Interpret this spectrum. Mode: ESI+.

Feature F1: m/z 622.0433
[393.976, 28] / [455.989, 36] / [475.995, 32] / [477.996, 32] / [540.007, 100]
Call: Reads as inorganic or metal-containing ion. This scan alone may not settle the call. tR 681 s.

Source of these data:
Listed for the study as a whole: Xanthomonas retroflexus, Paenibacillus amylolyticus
Mass spectrometer: microTOF LC
Study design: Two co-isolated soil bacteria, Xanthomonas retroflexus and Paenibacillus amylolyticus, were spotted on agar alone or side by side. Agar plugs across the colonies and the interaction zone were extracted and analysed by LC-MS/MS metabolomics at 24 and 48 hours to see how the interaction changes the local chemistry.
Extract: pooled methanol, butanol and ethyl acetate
Medium: 50% tryptic soy agar
Time: 48 h
Data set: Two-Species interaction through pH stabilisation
Keywords: Metabolomics, Bacteria
